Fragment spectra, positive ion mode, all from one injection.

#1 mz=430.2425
79.0550 7 C6H7+
83.0863 7 C6H11+
93.0704 7 C7H9+
97.1017 15 C7H13+
107.0861 10 C8H11+
118.0869 16 C5H12NO2+
125.0965 23 C8H13O+
133.1013 9 C10H13+
135.0809 7 C9H11O+
137.0600 7 C8H9O2+
161.0959 12 C11H13O+
170.1182 15 C9H16NO2+
178.1227 18 C11H16NO+
179.1071 10 C11H15O2+
182.1180 10 C10H16NO2+
189.1127 10 C9H17O4+
196.1335 67 C11H18NO2+
200.1283 10 C10H18NO3+
206.1180 10 C12H16NO2+
207.1025 11 C12H15O3+
214.1438 33 C11H20NO3+
224.1282 41 C12H18NO3+
225.1122 10 C12H17O4+
237.1484 21 C14H21O3+
260.1493 26 C12H22NO5+
314.1973 12 C16H28NO5+
320.2225 8 C19H30NO3+
323.1995 7
330.2064 23 C20H28NO3+
348.2175 41 C20H30NO4+ loss of CH6O4
358.2028 9 C21H28NO4+ loss of H8O4
359.2228 9
366.2280 85 C20H32NO5+ loss of CH2O2 + H2O
376.2122 35 C21H30NO5+ loss of 3 H2O
394.2224 76 C21H32NO6+ loss of 2 H2O
412.2328 100 C21H34NO7+ loss of H2O
Which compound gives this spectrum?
Likely formula C21H35NO8 ([M+H]+, ion C21H36NO8+). Observed at 6.0 min.

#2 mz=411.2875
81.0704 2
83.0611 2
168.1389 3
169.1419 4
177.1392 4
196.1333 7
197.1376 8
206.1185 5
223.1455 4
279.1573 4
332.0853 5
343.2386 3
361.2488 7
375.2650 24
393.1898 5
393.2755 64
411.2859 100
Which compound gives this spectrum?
Formula candidates: C22H39N2O5+ (score 0.67, explains 71%). The first would be C22H38N2O5 as [M+H]+. Assuming C22H39N2O5+: assigned ions: 393.2755 C22H37N2O4+, 375.2650 C22H35N2O3+, 361.2488 C21H33N2O3+, 343.2386 C21H31N2O2+, 223.1455 C12H19N2O2+, 206.1185 C12H16NO2+, 196.1333 C11H18NO2+, 177.1392 C11H17N2+, 168.1389 C10H18NO+. Observed at 6.0 min.

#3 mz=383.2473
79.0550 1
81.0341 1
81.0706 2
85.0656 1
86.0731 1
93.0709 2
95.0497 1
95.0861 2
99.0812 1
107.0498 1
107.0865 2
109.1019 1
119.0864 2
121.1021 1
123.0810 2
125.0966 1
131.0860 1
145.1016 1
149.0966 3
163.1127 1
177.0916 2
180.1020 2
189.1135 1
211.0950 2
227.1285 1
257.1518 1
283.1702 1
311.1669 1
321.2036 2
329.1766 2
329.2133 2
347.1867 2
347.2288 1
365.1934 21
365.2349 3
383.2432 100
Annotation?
Fragments with one fitting formula: 163.1127 C11H15O+, 149.0966 C10H13O+, 145.1016 C11H13+, 131.0860 C10H11+, 123.0810 C8H11O+, 119.0864 C9H11+, 107.0865 C8H11+, 107.0498 C7H7O+, 99.0812 C6H11O+, 95.0861 C7H11+, 95.0497 C6H7O+, 93.0709 C7H9+, 85.0656 C5H9O+, 81.0706 C6H9+, 79.0550 C6H7+. Observed at 6.0 min.

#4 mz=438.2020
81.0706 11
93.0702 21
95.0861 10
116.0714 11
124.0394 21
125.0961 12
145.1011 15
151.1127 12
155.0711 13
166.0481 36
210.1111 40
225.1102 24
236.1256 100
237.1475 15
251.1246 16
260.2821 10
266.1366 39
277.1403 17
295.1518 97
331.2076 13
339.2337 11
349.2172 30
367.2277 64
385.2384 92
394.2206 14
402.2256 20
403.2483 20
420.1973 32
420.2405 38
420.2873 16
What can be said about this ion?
Neutral losses: HCl to 402.2256. Fragments with one fitting formula: 155.0711 C8H11O3+, 151.1127 C10H15O+, 145.1011 C11H13+, 116.0714 C5H10NO2+, 95.0861 C7H11+, 93.0702 C7H9+, 81.0706 C6H9+. Observed at 6.0 min.

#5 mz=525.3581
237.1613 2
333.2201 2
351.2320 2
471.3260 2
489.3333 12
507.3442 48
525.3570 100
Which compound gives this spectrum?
Formula candidates: C26H54O8P+ (score 0.14, explains 86%). Observed at 6.1 min.

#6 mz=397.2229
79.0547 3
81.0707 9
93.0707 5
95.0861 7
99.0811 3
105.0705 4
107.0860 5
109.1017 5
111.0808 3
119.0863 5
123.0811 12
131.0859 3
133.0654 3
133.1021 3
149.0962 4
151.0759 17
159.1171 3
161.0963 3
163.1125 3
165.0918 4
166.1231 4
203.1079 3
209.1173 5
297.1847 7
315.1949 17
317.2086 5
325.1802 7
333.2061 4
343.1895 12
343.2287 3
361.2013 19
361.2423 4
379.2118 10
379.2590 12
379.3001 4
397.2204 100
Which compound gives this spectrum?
Neutral losses: 2 H2O to 361.2013. Fragments with one fitting formula: 163.1125 C11H15O+, 159.1171 C12H15+, 133.1021 C10H13+, 131.0859 C10H11+, 123.0811 C8H11O+, 119.0863 C9H11+, 109.1017 C8H13+, 107.0860 C8H11+, 105.0705 C8H9+, 99.0811 C6H11O+, 95.0861 C7H11+, 93.0707 C7H9+, 81.0707 C6H9+, 79.0547 C6H7+. Observed at 6.1 min.

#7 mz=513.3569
377.2436 18
395.2545 100 C21H35N2O5+
467.2380 3
477.3338 10 C27H45N2O5+ loss of 2 H2O
495.3439 41 C27H47N2O6+ loss of H2O
513.3603 19 C27H49N2O7+ precursor
What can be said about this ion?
Best ion formula, uncertain: C27H49N2O7+. Observed at 6.1 min.

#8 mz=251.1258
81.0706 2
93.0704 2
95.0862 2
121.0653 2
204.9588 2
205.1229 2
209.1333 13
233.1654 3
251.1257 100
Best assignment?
The ion is C12H20NaO4+. This ion alone may not settle the call. Observed at 6.2 min.

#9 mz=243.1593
81.0706 14 C6H9+
91.0549 7 C7H7+
95.0858 3
97.0654 4 C6H9O+
105.0704 12 C8H9+
107.0860 5 C8H11+
109.0651 3
119.0859 11 C9H11+
121.1016 8 C9H13+
123.1170 11 C9H15+
129.0701 3
133.1014 6 C10H13+
147.1170 73 C11H15+ loss of C2H8O4
157.1014 14 C12H13+ loss of CH10O4
165.1276 33 C11H17O+ loss of C2H6O3
175.1119 20 C12H15O+ loss of CH8O3
193.1228 14 C12H17O2+ loss of CH6O2
211.1326 7 C12H19O3+ loss of CH4O
229.1437 100 C12H21O4+ loss of CH2
What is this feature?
Tentatively the lipid FA 12:2;O2 methyl ester (C13H22O4, [M+H]+). Observed at 6.2 min.

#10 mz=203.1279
79.0550 10 C6H7+
81.0706 6 C6H9+
83.0862 20 C6H11+
93.0704 6 C7H9+
97.1018 82 C7H13+
107.0860 30 C8H11+ loss of C2H8O4
125.0059 3
125.0965 100 C8H13O+ loss of C2H6O3
135.0807 22 C9H11O+ loss of CH8O3
139.0518 3
153.0912 16 C9H13O2+ loss of CH6O2
157.1226 5 C9H17O2+ loss of CH2O2
171.1015 4
186.0499 5
203.1280 31 C10H19O4+ precursor
Best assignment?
[M+H]+ of C10H18O4; a weak lead is COC(=O)CCCCCCCC(=O)O or something close to it. Observed at 6.2 min.
Possible structures for C10H18O4 [M+H]+ (probability): COC(=O)CCCCCCCC(=O)O, p=0.39 | Sebacic acid, O=C(O)CCCCCCCCC(=O)O, p=0.09 | something else, p=0.52

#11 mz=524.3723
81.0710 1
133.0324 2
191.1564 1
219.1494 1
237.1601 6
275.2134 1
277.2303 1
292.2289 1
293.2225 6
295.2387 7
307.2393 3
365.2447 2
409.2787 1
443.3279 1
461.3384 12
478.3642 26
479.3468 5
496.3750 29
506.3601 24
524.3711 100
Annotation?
Formula candidates: C28H50N3O6+ (score 0.23, explains 84%). Observed at 6.2 min.

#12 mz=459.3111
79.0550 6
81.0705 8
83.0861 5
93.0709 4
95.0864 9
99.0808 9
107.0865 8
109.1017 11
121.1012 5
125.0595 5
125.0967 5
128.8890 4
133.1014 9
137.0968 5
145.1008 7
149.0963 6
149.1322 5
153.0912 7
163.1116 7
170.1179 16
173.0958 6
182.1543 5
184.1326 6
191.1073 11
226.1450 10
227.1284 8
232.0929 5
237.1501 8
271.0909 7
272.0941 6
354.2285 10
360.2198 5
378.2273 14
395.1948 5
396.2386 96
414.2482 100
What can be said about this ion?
Fragments with one fitting formula: 149.1322 C11H17+, 133.1014 C10H13+, 125.0967 C8H13O+, 109.1017 C8H13+, 107.0865 C8H11+, 99.0808 C6H11O+, 95.0864 C7H11+, 81.0705 C6H9+, 79.0550 C6H7+. Observed at 6.3 min.

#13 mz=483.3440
177.1387 1 C11H17N2+
205.1340 1 C12H17N2O+
223.1444 5 C12H19N2O2+
261.1960 1 C16H25N2O+
275.2118 3 C17H27N2O+
279.2066 4 C16H27N2O2+
293.2225 6 C17H29N2O2+
309.2172 1 C17H29N2O3+
429.3112 2 C26H41N2O3+ loss of 3 H2O
447.3220 14 C26H43N2O4+ loss of 2 H2O
465.3326 25 C26H45N2O5+ loss of H2O
483.3434 100 C26H47N2O6+ precursor
What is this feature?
Best ion formula, uncertain: C26H47N2O6+. Observed at 6.3 min.

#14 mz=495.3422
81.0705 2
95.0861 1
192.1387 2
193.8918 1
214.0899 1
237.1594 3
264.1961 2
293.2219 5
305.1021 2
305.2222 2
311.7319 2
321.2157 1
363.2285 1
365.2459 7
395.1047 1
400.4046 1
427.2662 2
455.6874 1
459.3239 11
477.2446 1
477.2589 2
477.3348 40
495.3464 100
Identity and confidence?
Neutral losses: 2 H2O to 459.3239. Formula candidates: C27H47N2O6+ (score 0.79, explains 72%). The first would be C27H46N2O6 as [M+H]+. Assuming C27H47N2O6+: main product ions: 477.3348 C27H45N2O5+, 459.3239 C27H43N2O4+, 365.2459 C20H33N2O4+, 305.2222 C18H29N2O2+, 293.2219 C17H29N2O2+, 237.1594 C13H21N2O2+, 81.0705 C6H9+. Observed at 6.3 min.

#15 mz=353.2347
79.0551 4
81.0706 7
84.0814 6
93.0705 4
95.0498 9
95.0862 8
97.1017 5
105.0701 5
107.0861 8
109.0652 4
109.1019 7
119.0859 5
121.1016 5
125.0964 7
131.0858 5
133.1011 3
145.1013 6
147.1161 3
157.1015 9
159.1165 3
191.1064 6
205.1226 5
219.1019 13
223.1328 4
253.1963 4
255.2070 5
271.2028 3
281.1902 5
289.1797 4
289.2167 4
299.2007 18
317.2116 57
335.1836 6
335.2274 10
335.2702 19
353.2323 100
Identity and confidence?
Fragments with one fitting formula: 145.1013 C11H13+, 133.1011 C10H13+, 131.0858 C10H11+, 121.1016 C9H13+, 119.0859 C9H11+, 109.1019 C8H13+, 109.0652 C7H9O+, 107.0861 C8H11+, 105.0701 C8H9+, 97.1017 C7H13+, 95.0862 C7H11+, 95.0498 C6H7O+, 93.0705 C7H9+, 84.0814 C5H10N+, 81.0706 C6H9+, 79.0551 C6H7+. Observed at 6.3 min.

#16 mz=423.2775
81.0706 11 C6H9+
93.0704 6 C7H9+
95.0862 12 C7H11+
99.0447 5 C5H7O2+
105.0705 7 C8H9+
107.0861 5 C8H11+
109.1015 6 C8H13+
119.0859 6 C9H11+
121.1016 6 C9H13+
131.0859 7 C10H11+
133.1017 5 C10H13+
135.1172 5 C10H15+
145.1013 8 C11H13+
147.1170 8 C11H15+
155.0855 5 C12H11+
157.1016 10 C12H13+
159.1172 10 C12H15+
171.1171 6 C13H15+
185.1328 16 C14H17+
199.1482 8 C15H19+
209.1326 12 C16H17+
211.1482 6 C16H19+
213.1637 6 C16H21+
223.1483 6 C17H19+
225.1641 10 C17H21+
251.1800 8
323.2367 6 C23H31O+
327.1964 5 C21H27O3+ loss of C3H12O3
327.2312 8
333.2242 13 C24H29O+ loss of H10O5
341.2478 23 C23H33O2+ loss of CH6O4
351.2322 60 C24H31O2+ loss of H8O4
357.2421 8 C23H33O3+ loss of CH6O3
369.2429 100 C24H33O3+ loss of 3 H2O
387.2537 100 C24H35O4+ loss of 2 H2O
405.2656 82 C24H37O5+ loss of H2O
What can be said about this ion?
Likely formula C24H38O6 ([M+H]+, ion C24H39O6+). Observed at 6.4 min.
Possible structures for C24H38O6 [M+H]+ (probability): CC(CCC(=O)O)C1CCC2C3C(O)CC4CC(O)CCC4(C)C3C(=O)C(O)C12C, p=0.17 | CC(CCC(=O)O)C1CCC2C3C(=O)C(O)C4CC(O)CCC4(C)C3CC(O)C12C, p=0.13 | something else, p=0.70

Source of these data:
Sample origin: Mus musculus
Acquired on: Q Exactive
Extract: methanol-water (4:1)
Method: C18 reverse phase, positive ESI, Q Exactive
Health: healthy
Material: feces
Title: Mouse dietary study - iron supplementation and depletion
Tags: Dietary study, iron, metals
Repository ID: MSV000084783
